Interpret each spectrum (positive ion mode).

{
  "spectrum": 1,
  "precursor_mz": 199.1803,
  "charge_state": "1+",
  "peaks": [[74.097, 1.00, "C4H12N+"], [75.945, 0.06], [76.933, 0.10], [91.054, 0.11, "C7H7+"], [100.076, 0.33, "C5H10NO+"], [102.850, 0.05], [115.964, 0.09], [117.960, 0.50], [133.975, 0.06], [134.972, 0.06], [135.970, 0.23], [158.153, 0.09, "C9H20NO+"], [199.180, 0.26, "C11H23N2O+ (precursor)"]]
}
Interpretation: C11H23N2O+; most likely C11H22N2O as [M+H]+. No structure assigned. Confidence 0.76. Retention 6.3 min.
Possible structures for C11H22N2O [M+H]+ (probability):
- 3-cyclohexyl-1,1-diethylurea, CCN(CC)C(=O)NC1CCCCC1 0.49
- not listed 0.51

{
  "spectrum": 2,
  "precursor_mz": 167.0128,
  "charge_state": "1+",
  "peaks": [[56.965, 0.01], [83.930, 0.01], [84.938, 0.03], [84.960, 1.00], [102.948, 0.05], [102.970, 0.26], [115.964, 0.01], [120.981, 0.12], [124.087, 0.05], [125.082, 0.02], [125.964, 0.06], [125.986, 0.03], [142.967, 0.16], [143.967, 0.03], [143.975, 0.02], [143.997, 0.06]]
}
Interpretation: Likely inorganic or metal-containing ion. Confidence 0.80. Retention 6.4 min.

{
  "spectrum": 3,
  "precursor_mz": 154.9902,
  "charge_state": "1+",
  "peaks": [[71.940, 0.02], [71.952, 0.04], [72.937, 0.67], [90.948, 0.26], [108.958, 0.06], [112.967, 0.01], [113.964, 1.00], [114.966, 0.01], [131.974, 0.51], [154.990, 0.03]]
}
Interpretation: Likely inorganic or metal-containing ion. Confidence 0.80. Retention 6.4 min.

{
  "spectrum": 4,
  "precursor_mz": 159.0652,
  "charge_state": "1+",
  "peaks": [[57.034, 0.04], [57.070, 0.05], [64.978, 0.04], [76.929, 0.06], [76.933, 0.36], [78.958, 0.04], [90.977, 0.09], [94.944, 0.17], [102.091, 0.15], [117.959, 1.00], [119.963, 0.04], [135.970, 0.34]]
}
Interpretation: Likely inorganic or metal-containing ion. Confidence 0.80. Retention 6.5 min.

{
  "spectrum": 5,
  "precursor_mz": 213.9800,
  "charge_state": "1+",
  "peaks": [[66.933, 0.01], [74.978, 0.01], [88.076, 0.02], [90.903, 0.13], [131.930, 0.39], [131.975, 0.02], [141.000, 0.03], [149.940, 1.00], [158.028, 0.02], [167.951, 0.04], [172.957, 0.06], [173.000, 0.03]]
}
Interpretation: Likely inorganic or metal-containing ion. Confidence 0.80. Retention 6.5 min.

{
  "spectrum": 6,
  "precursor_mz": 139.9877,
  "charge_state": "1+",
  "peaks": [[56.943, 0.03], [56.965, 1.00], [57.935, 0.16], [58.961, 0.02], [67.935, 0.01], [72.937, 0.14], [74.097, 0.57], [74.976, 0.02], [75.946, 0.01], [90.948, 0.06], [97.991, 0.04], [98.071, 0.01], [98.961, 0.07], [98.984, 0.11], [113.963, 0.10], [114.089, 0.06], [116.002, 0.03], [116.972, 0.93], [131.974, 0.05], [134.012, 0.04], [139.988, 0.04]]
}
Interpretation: Likely inorganic or metal-containing ion. Confidence 0.80. Retention 6.6 min.

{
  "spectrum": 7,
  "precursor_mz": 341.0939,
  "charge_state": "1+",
  "peaks": [[91.054, 0.10, "C7H7+ (piece *c1ccccc1C)"], [152.062, 0.07, "C12H8+•"], [228.094, 0.06, "C18H12+•"], [244.813, 0.06], [247.052, 0.11, "C13H12O3P+ (piece *P(=O)(Oc1ccccc1)Oc1ccccc1C)"], [341.094, 1.00, "C19H18O4P+ (precursor)"]]
}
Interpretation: Likely Diphenylcresyl phosphate, Cc1ccccc1OP(=O)(Oc1ccccc1)Oc1ccccc1 (C19H17O4P, [M+H]+). Confidence 0.77. Retention 6.6 min.
Possible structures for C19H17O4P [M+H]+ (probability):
- Diphenylcresyl phosphate, Cc1ccccc1OP(=O)(Oc1ccccc1)Oc1ccccc1 0.77
- benzyl diphenyl phosphate, O=P(OCc1ccccc1)(Oc1ccccc1)Oc1ccccc1 0.09
- not listed 0.14

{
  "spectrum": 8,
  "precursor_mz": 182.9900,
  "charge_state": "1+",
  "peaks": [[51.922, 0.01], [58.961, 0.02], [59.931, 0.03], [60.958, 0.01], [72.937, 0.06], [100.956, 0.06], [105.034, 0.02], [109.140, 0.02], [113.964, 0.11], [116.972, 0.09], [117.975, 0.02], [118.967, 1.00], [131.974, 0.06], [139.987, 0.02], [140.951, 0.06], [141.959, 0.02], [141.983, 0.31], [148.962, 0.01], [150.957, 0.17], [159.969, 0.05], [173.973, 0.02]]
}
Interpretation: Likely inorganic or metal-containing ion. Confidence 0.80. Retention 6.6 min.

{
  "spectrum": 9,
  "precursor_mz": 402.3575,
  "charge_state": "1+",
  "peaks": [[95.086, 0.07, "C7H11+"], [159.104, 0.08], [167.040, 0.06], [283.263, 1.00, "C18H35O2+"], [356.258, 0.23], [402.358, 0.26, "C23H48NO4+ (precursor)"]]
}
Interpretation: Tentative composition C23H48NO4+. Confidence 0.55. Retention 6.6 min.

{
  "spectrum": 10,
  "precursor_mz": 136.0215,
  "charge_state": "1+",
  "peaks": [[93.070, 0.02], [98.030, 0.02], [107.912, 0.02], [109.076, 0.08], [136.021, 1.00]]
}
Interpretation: Tentative composition C7H6NS+. Retention 6.7 min.

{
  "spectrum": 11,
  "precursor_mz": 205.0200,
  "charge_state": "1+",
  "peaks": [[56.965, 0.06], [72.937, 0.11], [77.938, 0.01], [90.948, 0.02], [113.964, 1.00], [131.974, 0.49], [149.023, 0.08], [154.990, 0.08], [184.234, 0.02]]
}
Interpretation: Likely inorganic or metal-containing ion. Confidence 0.80. Retention 6.7 min.

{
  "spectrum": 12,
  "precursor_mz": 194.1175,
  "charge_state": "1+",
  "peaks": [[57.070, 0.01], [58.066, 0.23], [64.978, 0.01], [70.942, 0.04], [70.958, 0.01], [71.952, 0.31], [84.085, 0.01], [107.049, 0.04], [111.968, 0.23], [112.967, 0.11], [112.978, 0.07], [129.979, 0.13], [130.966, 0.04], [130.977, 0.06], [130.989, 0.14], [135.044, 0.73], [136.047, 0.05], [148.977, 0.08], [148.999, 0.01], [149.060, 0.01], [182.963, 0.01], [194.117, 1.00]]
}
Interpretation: C11H16NO2+; most likely C11H16NO2 as [M]+. No structure assigned. Retention 6.7 min.

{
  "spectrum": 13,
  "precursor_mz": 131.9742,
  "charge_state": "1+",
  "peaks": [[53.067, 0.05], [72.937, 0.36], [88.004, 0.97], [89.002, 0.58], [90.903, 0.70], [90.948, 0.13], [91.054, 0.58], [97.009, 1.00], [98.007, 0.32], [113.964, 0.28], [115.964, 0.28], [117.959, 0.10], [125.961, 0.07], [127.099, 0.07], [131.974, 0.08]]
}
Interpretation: Reads as iron adduct ion (FeC2H6NO2+). A better scan would help confirm this. Confidence 0.95. Retention 6.7 min.

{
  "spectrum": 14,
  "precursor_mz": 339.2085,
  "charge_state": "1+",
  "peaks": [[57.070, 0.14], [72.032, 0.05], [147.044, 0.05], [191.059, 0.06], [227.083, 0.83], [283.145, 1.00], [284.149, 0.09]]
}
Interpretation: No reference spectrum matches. No confident formula. Precursor loses C4H8 to 283.145. Low-mass fragments fit 57.070 C4H9+. Retention 6.8 min.

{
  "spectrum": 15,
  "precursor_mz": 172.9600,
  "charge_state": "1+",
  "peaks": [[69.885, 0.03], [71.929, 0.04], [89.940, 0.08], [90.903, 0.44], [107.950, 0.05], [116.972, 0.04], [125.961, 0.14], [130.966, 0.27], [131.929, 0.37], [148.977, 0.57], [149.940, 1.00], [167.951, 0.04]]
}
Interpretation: Likely inorganic or metal-containing ion. Confidence 0.80. Retention 6.8 min.

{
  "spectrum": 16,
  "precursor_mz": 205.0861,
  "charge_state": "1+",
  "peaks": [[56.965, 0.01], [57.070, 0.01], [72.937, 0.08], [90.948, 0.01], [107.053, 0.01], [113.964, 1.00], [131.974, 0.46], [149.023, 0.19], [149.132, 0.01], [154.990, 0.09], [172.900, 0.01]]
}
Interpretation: Composition C12H13O3+; not identified further. A better scan would help confirm this. Much of the strong signal is not assigned to this ion. Retention 6.8 min.

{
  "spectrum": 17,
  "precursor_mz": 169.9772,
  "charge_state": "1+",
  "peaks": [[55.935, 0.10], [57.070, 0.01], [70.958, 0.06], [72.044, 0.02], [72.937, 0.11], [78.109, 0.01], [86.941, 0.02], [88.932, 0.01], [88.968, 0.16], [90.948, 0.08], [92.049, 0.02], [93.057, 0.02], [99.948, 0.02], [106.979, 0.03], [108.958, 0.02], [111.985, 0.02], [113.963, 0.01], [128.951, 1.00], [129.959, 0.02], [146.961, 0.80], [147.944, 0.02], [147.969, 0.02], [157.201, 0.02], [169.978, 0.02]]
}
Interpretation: Likely inorganic or metal-containing ion. Confidence 0.80. Retention 6.8 min.

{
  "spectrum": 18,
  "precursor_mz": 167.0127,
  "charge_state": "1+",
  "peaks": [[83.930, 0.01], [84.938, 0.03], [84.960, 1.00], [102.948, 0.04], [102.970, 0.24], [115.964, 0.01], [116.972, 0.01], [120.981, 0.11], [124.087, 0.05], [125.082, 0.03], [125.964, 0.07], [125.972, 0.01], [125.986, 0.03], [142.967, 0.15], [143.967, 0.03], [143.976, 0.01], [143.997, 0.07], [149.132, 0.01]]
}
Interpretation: Likely inorganic or metal-containing ion. Confidence 0.80. Retention 6.9 min.

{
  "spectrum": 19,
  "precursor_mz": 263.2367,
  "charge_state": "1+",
  "peaks": [[57.070, 0.23, "C4H9+"], [67.055, 0.32, "C5H7+"], [69.070, 0.12, "C5H9+"], [71.086, 0.15, "C5H11+"], [79.054, 0.07, "C6H7+"], [81.070, 0.62, "C6H9+"], [83.086, 0.06, "C6H11+"], [91.054, 0.05, "C7H7+"], [93.070, 0.24, "C7H9+"], [95.086, 0.58, "C7H11+"], [105.070, 0.14, "C8H9+"], [107.085, 0.19, "C8H11+"], [109.101, 0.37, "C8H13+"], [119.085, 0.21, "C9H11+"], [121.101, 0.23, "C9H13+"], [123.117, 0.24, "C9H15+"], [133.101, 0.31, "C10H13+"], [135.117, 0.21, "C10H15+"], [137.133, 0.06, "C10H17+"], [147.117, 0.18, "C11H15+"], [149.133, 0.13, "C11H17+"], [151.112, 0.05, "C10H15O+"], [161.132, 0.18, "C12H17+"], [163.148, 0.12, "C12H19+"], [175.148, 0.16, "C13H19+"], [245.226, 0.74, "C18H29+"], [246.228, 0.04], [263.237, 1.00, "C18H31O+ (precursor)"]]
}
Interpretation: Composition C18H31O+; not identified further. Likely class: Fatty Acyls. Confidence 1.00. Retention 6.9 min.

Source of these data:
Organism: Homo sapiens
MS platform: Q Exactive
This injection: method: C18 positive mode Q Exactive; sampling clock time: 17:20; clinical group: sleep deprivation; extract: methanol-water (4:1); time: Visit2; material: blood plasma
Study: ONR Primary - Human-Plasma
